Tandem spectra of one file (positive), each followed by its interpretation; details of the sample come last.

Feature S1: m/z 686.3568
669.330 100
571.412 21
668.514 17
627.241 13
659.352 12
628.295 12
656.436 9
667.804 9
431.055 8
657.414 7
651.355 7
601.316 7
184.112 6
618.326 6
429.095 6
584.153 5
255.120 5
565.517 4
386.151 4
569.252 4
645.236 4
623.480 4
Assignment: Mass differences fit NH3 to 669.330. tR 500 s.

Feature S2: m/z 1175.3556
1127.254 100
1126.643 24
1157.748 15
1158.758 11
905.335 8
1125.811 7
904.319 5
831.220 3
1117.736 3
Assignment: Best ion formula, uncertain: C56H64NaO26+. Much of the strong signal is not assigned to this ion. tR 1462 s.

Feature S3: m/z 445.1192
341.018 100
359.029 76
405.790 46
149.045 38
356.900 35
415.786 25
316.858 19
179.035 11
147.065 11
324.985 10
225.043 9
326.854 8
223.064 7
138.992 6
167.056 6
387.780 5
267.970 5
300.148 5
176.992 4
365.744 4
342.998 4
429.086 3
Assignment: Reads as siloxane background ion. tR 612 s.

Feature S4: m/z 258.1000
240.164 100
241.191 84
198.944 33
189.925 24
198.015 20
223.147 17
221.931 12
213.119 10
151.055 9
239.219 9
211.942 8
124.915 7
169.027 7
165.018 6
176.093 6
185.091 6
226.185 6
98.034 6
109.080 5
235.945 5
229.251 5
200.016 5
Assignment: By mass alone: 151.055 C12H7+, 98.034 C3H4N3O+. tR 1966 s.

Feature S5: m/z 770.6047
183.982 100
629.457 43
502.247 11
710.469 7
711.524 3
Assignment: Best ion formula, uncertain: C44H85NO7P+. This scan alone may not settle the call. Much of the strong signal is not assigned to this ion. tR 1307 s.

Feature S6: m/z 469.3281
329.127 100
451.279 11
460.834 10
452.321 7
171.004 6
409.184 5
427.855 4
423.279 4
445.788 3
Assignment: Best ion formula, uncertain: C28H46NaO4+. This ion alone may not settle the call. Much of the strong signal is not assigned to this ion. tR 885 s.

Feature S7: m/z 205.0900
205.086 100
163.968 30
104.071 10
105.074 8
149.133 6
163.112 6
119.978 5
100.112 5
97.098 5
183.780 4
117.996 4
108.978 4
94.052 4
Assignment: Unknown. tR 1458 s.

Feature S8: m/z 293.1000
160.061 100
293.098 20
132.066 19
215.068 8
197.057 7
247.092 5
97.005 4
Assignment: Tentatively EDTA, O=C(O)CN(CCN(CC(=O)O)CC(=O)O)CC(=O)O or a related isomer (C10H16N2O8, [M+H]+). tR 138 s.
Candidates for C10H16N2O8 [M+H]+, with the chance of each: 28% EDTA, O=C(O)CN(CCN(CC(=O)O)CC(=O)O)CC(=O)O; 9% O=COCN(CCN(CC(=O)O)CC(=O)O)COC=O; 3% EDDS, O=C(O)CC(NCCNC(CC(=O)O)C(=O)O)C(=O)O; 60% not listed
Peak formulas, by exact mass: m/z 132.066 C5H10NO3+; m/z 160.061 C6H10NO4+; m/z 247.092 C9H15N2O6+ loss of CH2O2; m/z 293.098 C10H17N2O8+ precursor

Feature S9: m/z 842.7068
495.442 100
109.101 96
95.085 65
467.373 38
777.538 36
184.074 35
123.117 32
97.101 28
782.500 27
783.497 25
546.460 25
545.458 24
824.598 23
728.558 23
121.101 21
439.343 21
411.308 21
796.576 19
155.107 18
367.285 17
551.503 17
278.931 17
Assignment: By mass alone: 155.107 C9H15O2+, 123.117 C9H15+, 121.101 C9H13+, 109.101 C8H13+, 97.101 C7H13+, 95.085 C7H11+. tR 1541 s.

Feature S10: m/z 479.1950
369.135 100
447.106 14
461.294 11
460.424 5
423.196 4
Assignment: Formula candidates: C30H27N2O4+, score 0.22. tR 330 s.

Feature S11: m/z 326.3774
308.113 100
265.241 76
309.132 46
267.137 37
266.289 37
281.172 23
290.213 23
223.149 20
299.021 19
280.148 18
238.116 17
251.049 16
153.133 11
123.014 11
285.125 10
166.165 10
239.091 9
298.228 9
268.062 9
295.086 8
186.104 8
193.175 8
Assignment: Best ion formula, uncertain: C22H48N+. tR 485 s.

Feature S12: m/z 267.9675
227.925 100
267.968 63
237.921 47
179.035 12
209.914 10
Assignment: Reads as inorganic or metal-containing ion. tR 288 s.

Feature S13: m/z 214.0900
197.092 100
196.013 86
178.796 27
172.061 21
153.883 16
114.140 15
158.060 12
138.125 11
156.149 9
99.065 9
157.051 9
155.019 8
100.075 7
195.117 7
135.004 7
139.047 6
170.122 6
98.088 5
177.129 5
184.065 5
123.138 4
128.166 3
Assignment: By mass alone: 100.075 C5H10NO+. tR 2017 s.

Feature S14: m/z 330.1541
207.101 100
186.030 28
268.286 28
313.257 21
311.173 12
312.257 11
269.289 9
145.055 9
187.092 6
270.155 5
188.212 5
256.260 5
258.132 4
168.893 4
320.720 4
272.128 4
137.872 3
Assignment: Best ion formula, uncertain: C15H24NO7+. tR 968 s.
Peak formulas, by exact mass: m/z 207.101 C12H15O3+

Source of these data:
Organism or sample type: Homo sapiens
MS platform: LTQ Velos ETD
This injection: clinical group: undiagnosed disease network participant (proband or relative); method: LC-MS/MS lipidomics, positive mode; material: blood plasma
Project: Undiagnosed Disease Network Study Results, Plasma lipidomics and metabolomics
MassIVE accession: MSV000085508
